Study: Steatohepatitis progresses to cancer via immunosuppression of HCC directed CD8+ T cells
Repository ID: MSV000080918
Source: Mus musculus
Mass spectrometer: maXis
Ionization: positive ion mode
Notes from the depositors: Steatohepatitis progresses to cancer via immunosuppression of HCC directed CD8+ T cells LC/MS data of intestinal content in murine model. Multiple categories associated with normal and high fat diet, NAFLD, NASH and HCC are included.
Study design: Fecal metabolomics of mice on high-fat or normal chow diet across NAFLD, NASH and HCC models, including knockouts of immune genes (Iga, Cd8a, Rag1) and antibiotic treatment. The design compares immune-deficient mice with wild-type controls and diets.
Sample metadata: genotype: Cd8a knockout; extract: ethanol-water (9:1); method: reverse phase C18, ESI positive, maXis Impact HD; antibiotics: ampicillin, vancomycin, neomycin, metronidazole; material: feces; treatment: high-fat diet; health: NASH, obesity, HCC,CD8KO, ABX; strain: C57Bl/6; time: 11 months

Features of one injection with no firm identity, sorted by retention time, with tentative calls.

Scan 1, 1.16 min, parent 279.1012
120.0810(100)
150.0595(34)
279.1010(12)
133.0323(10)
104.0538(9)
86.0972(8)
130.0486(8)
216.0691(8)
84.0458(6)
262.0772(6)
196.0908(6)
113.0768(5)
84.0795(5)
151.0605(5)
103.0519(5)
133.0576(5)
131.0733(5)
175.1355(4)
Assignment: [M+H]+ of C10H18N2O5S; a weak lead is gamma-Glutamylmethionine, CSCCC(NC(=O)CCC(N)C(=O)O)C(=O)O or something close to it. Estimated probability 0.58.
Candidates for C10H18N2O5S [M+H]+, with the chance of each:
  gamma-Glutamylmethionine, CSCCC(NC(=O)CCC(N)C(=O)O)C(=O)O (43%)
  none of these (57%)
Peaks:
  84.0458 = C4H6NO+
  84.0795 = C5H10N+
  86.0972 = C5H12N+
  103.0519 = C3H7N2O2+
  104.0538 = C4H10NS+
  120.0810 = C8H10N+
  130.0486 = C5H8NO3+
  133.0323 = C5H9O2S+
  150.0595 = C5H12NO2S+
  216.0691 = C9H14NO3S+
  279.1010 = C10H19N2O5S+ (precursor)

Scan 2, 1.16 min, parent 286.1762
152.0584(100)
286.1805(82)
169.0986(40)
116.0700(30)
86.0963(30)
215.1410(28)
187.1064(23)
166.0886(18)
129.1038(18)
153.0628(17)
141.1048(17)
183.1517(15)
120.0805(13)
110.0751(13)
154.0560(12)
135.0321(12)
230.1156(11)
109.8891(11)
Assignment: Neutral losses: C4H8 to 230.1156. By mass alone: 129.1038 C6H13N2O+, 116.0700 C5H10NO2+, 86.0963 C5H12N+. Possible markers: 86.0963 (leucine or isoleucine immonium). Formula: undetermined. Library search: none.

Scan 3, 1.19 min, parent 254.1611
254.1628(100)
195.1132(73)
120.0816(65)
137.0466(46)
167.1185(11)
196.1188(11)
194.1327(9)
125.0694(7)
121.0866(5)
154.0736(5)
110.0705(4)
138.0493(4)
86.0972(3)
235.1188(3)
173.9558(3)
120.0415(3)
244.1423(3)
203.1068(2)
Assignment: [M+H]+ of C11H19N5O2; a weak lead is Verpacamide A, NC(N)=NCCCC1NC(=O)C2CCCN2C1=O or something close to it. Class: Carboxylic acids and derivatives. Estimated probability 0.53.
Candidates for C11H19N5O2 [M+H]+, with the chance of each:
  Verpacamide A, NC(N)=NCCCC1NC(=O)C2CCCN2C1=O (53%)
  none of these (47%)
Peaks:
  86.0972 = C5H12N+
  110.0705 = C5H8N3+
  120.0816 = C8H10N+
  137.0466 = C5H5N4O+
  167.1185 = C9H15N2O+
  195.1132 = C10H15N2O2+
  254.1628 = C11H20N5O2+ (precursor)

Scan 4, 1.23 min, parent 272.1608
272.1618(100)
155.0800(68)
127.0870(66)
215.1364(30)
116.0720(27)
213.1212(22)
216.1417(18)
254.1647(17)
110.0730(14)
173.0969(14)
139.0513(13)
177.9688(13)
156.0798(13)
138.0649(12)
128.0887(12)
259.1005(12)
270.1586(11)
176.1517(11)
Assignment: Likely formula C12H21N3O4 ([M+H]+, ion C12H22N3O4+). This scan alone may not settle the call. Estimated probability 0.71.
Peaks:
  116.0720 = C5H10NO2+
  127.0870 = C6H11N2O+
  138.0649 = C6H8N3O+
  139.0513 = C6H7N2O2+
  155.0800 = C7H11N2O2+
  156.0798 = C11H10N+
  213.1212 = C10H17N2O3+
  272.1618 = C12H22N3O4+ (precursor)

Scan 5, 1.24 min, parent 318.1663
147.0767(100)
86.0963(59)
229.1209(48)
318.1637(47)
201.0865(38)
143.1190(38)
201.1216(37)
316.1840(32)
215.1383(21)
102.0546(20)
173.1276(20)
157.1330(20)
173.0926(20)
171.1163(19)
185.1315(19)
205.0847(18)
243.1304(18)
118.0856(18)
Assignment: Likely formula C13H23N3O6 ([M+H]+, ion C13H24N3O6+). This scan alone may not settle the call. Estimated probability 0.85.
Peaks:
  86.0963 = C5H12N+
  102.0546 = C4H8NO2+
  118.0856 = C5H12NO2+
  143.1190 = C7H15N2O+
  147.0767 = C5H11N2O3+
  157.1330 = C8H17N2O+
  173.0926 = C7H13N2O3+
  173.1276 = C8H17N2O2+
  201.0865 = C8H13N2O4+
  201.1216 = C9H17N2O3+
  205.0847 = C12H13O3+
  215.1383 = C10H19N2O3+
  318.1637 = C13H24N3O6+ (precursor)

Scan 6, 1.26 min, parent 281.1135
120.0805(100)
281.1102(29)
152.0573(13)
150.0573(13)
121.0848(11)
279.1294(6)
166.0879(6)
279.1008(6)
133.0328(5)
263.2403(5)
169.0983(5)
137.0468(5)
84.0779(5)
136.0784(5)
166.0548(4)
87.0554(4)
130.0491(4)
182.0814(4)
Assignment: Best ion formula, uncertain: C13H17N2O5+. Class: Carboxylic acids and derivatives. Estimated probability 0.58.
Candidates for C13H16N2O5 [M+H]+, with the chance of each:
  H-phe-asp-oh, NC(Cc1ccccc1)C(=O)NC(CC(=O)O)C(=O)O (38%)
  Asp-Phe, NC(CC(=O)O)C(=O)NC(Cc1ccccc1)C(=O)O (3%)
  none of these (59%)
Peaks:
  120.0805 = C8H10N+
  166.0879 = C9H12NO2+
  169.0983 = C8H13N2O2+
  281.1102 = C13H17N2O5+ (precursor)

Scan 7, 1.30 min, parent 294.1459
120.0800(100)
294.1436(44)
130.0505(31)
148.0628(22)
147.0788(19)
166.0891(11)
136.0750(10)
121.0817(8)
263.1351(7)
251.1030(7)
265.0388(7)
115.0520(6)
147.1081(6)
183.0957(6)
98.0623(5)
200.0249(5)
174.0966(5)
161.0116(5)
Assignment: [M+H]+ of C14H19N3O4; a weak lead is Phe-Gln, NC(=O)CCC(NC(=O)C(N)Cc1ccccc1)C(=O)O or something close to it. Estimated probability 0.58.
Candidates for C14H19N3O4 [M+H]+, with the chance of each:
  Phe-Gln, NC(=O)CCC(NC(=O)C(N)Cc1ccccc1)C(=O)O (21%)
  none of these (79%)
Peaks:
  120.0800 = C8H10N+
  130.0505 = C5H8NO3+
  136.0750 = C8H10NO+
  251.1030 = C12H15N2O4+
  294.1436 = C14H20N3O4+ (precursor)

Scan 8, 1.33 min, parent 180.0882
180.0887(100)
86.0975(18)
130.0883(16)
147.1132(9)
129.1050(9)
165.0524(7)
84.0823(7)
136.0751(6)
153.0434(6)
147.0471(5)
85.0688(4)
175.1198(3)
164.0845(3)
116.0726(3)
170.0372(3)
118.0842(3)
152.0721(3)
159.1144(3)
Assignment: Neutral losses: CH2O2 + H2O to 116.0726. Formula: undetermined. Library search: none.

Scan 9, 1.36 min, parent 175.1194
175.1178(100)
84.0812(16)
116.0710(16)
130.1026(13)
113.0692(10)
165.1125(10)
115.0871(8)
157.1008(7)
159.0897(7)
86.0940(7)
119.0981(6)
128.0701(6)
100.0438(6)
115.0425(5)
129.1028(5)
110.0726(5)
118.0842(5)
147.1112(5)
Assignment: Tentatively Arginine, NC(N)=NCCCC(N)C(=O)O (C6H14N4O2, [M+H]+).

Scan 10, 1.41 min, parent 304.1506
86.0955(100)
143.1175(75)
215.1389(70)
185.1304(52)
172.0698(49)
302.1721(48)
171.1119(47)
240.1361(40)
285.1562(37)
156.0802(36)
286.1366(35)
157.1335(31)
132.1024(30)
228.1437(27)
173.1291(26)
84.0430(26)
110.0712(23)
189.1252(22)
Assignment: Neutral losses: CH2O2 + H2O to 240.1361. Candidate ion formulas, none certain: C12H22N3O6+ (score 0.74, explains 80%). Top candidate: [M+H]+ of C12H21N3O6. Under C12H22N3O6+: fragments: 286.1366 C12H20N3O5+, 240.1361 C11H18N3O3+, 215.1389 C10H19N2O3+, 173.1291 C8H17N2O2+, 172.0698 C6H10N3O3+, 171.1119 C8H15N2O2+, 157.1335 C8H17N2O+, 156.0802 C11H10N+, 143.1175 C7H15N2O+, 132.1024 C6H14NO2+, 110.0712 C5H8N3+, 86.0955 C5H12N+, 84.0430 C4H6NO+. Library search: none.

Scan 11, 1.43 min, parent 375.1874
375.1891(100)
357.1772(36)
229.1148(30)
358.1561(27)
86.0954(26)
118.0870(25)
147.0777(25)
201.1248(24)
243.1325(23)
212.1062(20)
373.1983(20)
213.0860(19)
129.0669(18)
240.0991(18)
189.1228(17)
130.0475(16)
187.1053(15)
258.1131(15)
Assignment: Best ion formula, uncertain: C15H27N4O7+. This scan alone may not settle the call. Estimated probability 0.81.
Peaks:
  86.0954 = C5H12N+
  118.0870 = C5H12NO2+
  129.0669 = C5H9N2O2+
  147.0777 = C5H11N2O3+
  189.1228 = C8H17N2O3+
  201.1248 = C9H17N2O3+
  212.1062 = C14H14NO+
  213.0860 = C9H13N2O4+
  229.1148 = C5H17N4O6+
  240.0991 = C10H14N3O4+
  243.1325 = C11H19N2O4+
  357.1772 = C15H25N4O6+
  375.1891 = C15H27N4O7+ (precursor)

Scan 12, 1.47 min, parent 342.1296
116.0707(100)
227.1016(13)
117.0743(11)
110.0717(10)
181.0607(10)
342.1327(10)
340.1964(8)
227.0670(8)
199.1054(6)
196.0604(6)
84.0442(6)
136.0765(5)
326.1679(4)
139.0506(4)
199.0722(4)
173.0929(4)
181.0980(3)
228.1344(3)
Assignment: Best ion formula, uncertain: C14H20N3O7+. Estimated probability 0.53.
Candidates, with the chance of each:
  Glu-Asp-Pro, NC(CCC(=O)O)C(=O)NC(CC(=O)O)C(=O)N1CCCC1C(=O)O as [M+H-H2O]+ (9%)
  O=C(O)CC(NC(=O)C1CCC(=O)N1)C(=O)N1CCCC1C(=O)O as [M+H]+ (in silico) (3%)
  none of these (88%)
Peaks:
  84.0442 = C4H6NO+
  110.0717 = C5H8N3+
  116.0707 = C5H10NO2+
  136.0765 = C8H10NO+
  139.0506 = C6H7N2O2+
  181.0607 = C8H9N2O3+
  196.0604 = C9H10NO4+
  199.0722 = C8H11N2O4+
  199.1054 = C9H15N2O3+
  227.0670 = C9H11N2O5+
  227.1016 = C10H15N2O4+
  342.1327 = C14H20N3O7+ (precursor)

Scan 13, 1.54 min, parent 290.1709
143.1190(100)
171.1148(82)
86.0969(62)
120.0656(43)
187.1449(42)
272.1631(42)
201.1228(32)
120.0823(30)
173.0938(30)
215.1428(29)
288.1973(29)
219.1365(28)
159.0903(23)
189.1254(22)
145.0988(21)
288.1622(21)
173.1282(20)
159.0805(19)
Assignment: By mass alone: 86.0969 C5H12N+. Possible markers: 86.0969 (leucine or isoleucine immonium). Formula: undetermined. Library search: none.

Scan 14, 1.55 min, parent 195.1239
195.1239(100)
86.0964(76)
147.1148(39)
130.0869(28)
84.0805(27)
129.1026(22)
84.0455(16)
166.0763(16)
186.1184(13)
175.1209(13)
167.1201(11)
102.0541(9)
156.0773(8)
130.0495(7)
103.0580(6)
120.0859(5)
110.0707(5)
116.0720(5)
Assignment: By mass alone: 116.0720 C5H10NO2+, 86.0964 C5H12N+, 84.0805 C5H10N+, 84.0455 C4H6NO+. Possible markers: 86.0964 (leucine or isoleucine immonium), 84.0805 (lysine or pipecolate immonium), 84.0455 (glutamate or glutamine fragment). Formula: undetermined. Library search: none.

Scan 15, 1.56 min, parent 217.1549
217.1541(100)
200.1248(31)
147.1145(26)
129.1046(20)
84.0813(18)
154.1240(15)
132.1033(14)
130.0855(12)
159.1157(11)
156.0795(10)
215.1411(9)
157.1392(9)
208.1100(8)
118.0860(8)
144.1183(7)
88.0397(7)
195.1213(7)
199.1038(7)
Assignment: Likely formula C10H20N2O3 ([M+H]+, ion C10H21N2O3+).

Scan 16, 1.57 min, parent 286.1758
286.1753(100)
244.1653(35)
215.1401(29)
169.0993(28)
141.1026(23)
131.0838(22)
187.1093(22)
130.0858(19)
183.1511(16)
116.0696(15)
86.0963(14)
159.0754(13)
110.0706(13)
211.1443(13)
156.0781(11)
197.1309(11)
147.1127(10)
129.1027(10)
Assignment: [M+H]+ of C13H23N3O4; a weak lead is Ala-Pro-Val, CC(N)C(=O)N1CCCC1C(=O)NC(C(=O)O)C(C)C or something close to it. Class: Carboxylic acids and derivatives. This scan alone may not settle the call. Estimated probability 0.56.
Candidates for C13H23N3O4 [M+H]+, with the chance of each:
  Ala-Pro-Val, CC(N)C(=O)N1CCCC1C(=O)NC(C(=O)O)C(C)C (56%)
  none of these (44%)
Peaks:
  86.0963 = C5H12N+
  110.0706 = C5H8N3+
  116.0696 = C5H10NO2+
  129.1027 = C6H13N2O+
  130.0858 = C6H12NO2+
  131.0838 = C10H11+
  141.1026 = C7H13N2O+
  147.1127 = C6H15N2O2+
  159.0754 = C6H11N2O3+
  183.1511 = C10H19N2O+
  187.1093 = C8H15N2O3+
  211.1443 = C11H19N2O2+
  215.1401 = C10H19N2O3+
  244.1653 = C11H22N3O3+
  286.1753 = C13H24N3O4+ (precursor)

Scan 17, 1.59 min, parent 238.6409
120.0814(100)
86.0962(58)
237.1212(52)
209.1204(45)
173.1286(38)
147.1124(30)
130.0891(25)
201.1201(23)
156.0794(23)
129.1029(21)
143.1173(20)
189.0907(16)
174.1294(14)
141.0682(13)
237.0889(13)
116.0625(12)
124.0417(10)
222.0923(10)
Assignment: Formula: undetermined. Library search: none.

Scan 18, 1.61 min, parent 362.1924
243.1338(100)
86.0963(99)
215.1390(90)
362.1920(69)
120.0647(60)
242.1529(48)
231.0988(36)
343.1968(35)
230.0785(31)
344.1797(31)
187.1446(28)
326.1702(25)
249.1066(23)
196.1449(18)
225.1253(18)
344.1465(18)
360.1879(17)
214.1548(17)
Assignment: Best ion formula, uncertain: C15H28N3O7+. Estimated probability 0.68.
Candidates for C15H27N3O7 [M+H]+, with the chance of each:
  Ile-Glu-Thr, CCC(C)C(N)C(=O)NC(CCC(=O)O)C(=O)NC(C(=O)O)C(C)O (14%)
  Leu-Glu-Thr, CC(C)CC(N)C(=O)NC(CCC(=O)O)C(=O)NC(C(=O)O)C(C)O (11%)
  CCC(C)C(N)C(=O)NC(CCC(=O)O)C(=O)NC(CCO)C(=O)O (in silico) (3%)
  none of these (72%)
Peaks:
  86.0963 = C5H12N+
  120.0647 = C4H10NO3+
  187.1446 = C9H19N2O2+
  196.1449 = C10H18N3O+
  214.1548 = C10H20N3O2+
  215.1390 = C10H19N2O3+
  231.0988 = C9H15N2O5+
  243.1338 = C11H19N2O4+
  249.1066 = C9H17N2O6+
  326.1702 = C15H24N3O5+
  344.1797 = C15H26N3O6+
  362.1920 = C15H28N3O7+ (precursor)

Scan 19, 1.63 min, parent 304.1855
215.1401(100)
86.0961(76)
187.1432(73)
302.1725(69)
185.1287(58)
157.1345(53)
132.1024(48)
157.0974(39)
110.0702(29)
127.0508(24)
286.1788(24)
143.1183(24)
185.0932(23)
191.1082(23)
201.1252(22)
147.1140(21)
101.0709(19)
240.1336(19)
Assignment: Likely formula C13H25N3O5 ([M+H]+, ion C13H26N3O5+). This scan alone may not settle the call. Estimated probability 0.82.
Peaks:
  86.0961 = C5H12N+
  101.0709 = C4H9N2O+
  110.0702 = C5H8N3+
  127.0508 = C5H7N2O2+
  132.1024 = C6H14NO2+
  143.1183 = C7H15N2O+
  147.1140 = C6H15N2O2+
  157.0974 = C7H13N2O2+
  157.1345 = C8H17N2O+
  185.0932 = C8H13N2O3+
  185.1287 = C9H17N2O2+
  187.1432 = C9H19N2O2+
  191.1082 = C12H15O2+
  215.1401 = C10H19N2O3+
  240.1336 = C11H18N3O3+
  286.1788 = C13H24N3O4+

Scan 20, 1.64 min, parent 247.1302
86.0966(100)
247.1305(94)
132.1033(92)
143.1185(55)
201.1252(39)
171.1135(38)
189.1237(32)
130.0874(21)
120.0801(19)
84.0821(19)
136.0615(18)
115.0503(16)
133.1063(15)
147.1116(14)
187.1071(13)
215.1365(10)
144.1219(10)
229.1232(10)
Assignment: Likely formula C10H18N2O5 ([M+H]+, ion C10H19N2O5+). Class: Carboxylic acids and derivatives. Estimated probability 0.83.
Candidates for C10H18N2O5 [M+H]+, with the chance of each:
  aspartylleucine, CC(C)CC(NC(=O)C(N)CC(=O)O)C(=O)O (14%)
  Asp-Ile, CCC(C)C(NC(=O)C(N)CC(=O)O)C(=O)O (4%)
  beta-Aspartylleucine, CC(C)CC(NC(=O)CC(N)C(=O)O)C(=O)O (3%)
  Leu-Asp, CC(C)CC(N)C(=O)NC(CC(=O)O)C(=O)O (3%)
  none of these (76%)
Peaks:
  84.0821 = C5H10N+
  86.0966 = C5H12N+
  115.0503 = C4H7N2O2+
  120.0801 = C8H10N+
  130.0874 = C6H12NO2+
  132.1033 = C6H14NO2+
  136.0615 = C4H10NO4+
  143.1185 = C7H15N2O+
  147.1116 = C6H15N2O2+
  171.1135 = C8H15N2O2+
  187.1071 = C8H15N2O3+
  189.1237 = C8H17N2O3+
  201.1252 = C9H17N2O3+
  247.1305 = C10H19N2O5+ (precursor)

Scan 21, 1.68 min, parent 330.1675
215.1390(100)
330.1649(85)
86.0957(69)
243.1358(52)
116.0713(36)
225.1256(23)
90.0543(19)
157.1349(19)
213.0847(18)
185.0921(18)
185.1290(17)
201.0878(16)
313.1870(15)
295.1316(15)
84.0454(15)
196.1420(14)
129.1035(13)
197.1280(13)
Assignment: Neutral losses: H2O + NH3 to 295.1316. By mass alone: 157.1349 C8H17N2O+, 129.1035 C6H13N2O+, 116.0713 C5H10NO2+, 90.0543 C3H8NO2+, 86.0957 C5H12N+, 84.0454 C4H6NO+. Possible markers: 86.0957 (leucine or isoleucine immonium). Candidate ion formulas, none certain: C15H20N7O2+ (score 0.16, explains 91%); C14H24N3O6+ (score 0.10, explains 88%). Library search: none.

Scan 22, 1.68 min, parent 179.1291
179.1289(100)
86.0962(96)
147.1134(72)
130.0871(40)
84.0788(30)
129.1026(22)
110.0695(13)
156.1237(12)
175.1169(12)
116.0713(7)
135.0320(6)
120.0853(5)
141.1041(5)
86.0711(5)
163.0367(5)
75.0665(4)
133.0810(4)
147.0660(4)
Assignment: By mass alone: 86.0962 C5H12N+. Possible markers: 86.0962 (leucine or isoleucine immonium). Formula: undetermined. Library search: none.

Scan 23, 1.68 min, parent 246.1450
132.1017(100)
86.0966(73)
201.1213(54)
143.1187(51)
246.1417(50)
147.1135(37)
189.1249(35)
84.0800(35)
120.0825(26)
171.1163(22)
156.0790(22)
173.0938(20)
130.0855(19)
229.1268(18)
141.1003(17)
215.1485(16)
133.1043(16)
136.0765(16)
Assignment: Candidate ion formulas, none certain: C10H20N3O4+ (score 0.84, explains 72%). Top candidate: [M+H]+ of C10H19N3O4. Under C10H20N3O4+: fragments: 201.1213 C9H17N2O3+, 189.1249 C8H17N2O3+, 173.0938 C7H13N2O3+, 147.1135 C6H15N2O2+, 143.1187 C7H15N2O+, 136.0765 C8H10NO+, 132.1017 C6H14NO2+, 130.0855 C6H12NO2+, 86.0966 C5H12N+, 84.0800 C5H10N+. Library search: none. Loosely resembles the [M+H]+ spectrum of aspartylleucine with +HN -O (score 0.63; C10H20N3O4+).

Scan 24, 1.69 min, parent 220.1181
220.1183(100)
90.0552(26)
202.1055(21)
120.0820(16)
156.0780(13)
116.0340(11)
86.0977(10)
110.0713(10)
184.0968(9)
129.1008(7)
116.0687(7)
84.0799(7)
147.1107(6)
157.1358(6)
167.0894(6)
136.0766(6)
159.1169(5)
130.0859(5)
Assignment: Best ion formula, uncertain: C9H18NO5+. Estimated probability 0.87.
Candidates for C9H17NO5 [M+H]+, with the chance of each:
  pantothenic acid, CC(C)(CO)C(O)C(=O)NCCC(=O)O (34%)
  Hyacinthacine c4, CC1C(O)C(O)C2C(O)C(O)C(CO)N12 (8%)
  2-[(2,4-dihydroxy-3,3-dimethylbutanoyl)amino]propanoic acid, CC(NC(=O)C(O)C(C)(C)CO)C(=O)O (5%)
  none of these (53%)
Peaks:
  84.0799 = C5H10N+
  86.0977 = C5H12N+
  90.0552 = C3H8NO2+
  116.0340 = C4H6NO3+
  120.0820 = C8H10N+
  130.0859 = C6H12NO2+
  136.0766 = C8H10NO+
  184.0968 = C9H14NO3+
  202.1055 = C9H16NO4+
  220.1183 = C9H18NO5+ (precursor)

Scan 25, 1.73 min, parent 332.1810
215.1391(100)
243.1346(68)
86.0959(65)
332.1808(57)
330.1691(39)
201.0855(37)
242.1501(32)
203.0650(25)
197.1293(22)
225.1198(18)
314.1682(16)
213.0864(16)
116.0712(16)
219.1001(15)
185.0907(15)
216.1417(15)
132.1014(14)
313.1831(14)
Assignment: Likely formula C14H25N3O6 ([M+H]+, ion C14H26N3O6+). Estimated probability 0.71.
Candidates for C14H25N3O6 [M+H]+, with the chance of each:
  Ile-Glu-Ala, CCC(C)C(N)C(=O)NC(CCC(=O)O)C(=O)NC(C)C(=O)O (20%)
  none of these (80%)
Peaks:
  86.0959 = C5H12N+
  116.0712 = C5H10NO2+
  132.1014 = C6H14NO2+
  185.0907 = C8H13N2O3+
  197.1293 = C10H17N2O2+
  201.0855 = C8H13N2O4+
  203.0650 = C7H11N2O5+
  213.0864 = C9H13N2O4+
  215.1391 = C10H19N2O3+
  242.1501 = C11H20N3O3+
  243.1346 = C11H19N2O4+
  314.1682 = C14H24N3O5+
  332.1808 = C14H26N3O6+ (precursor)
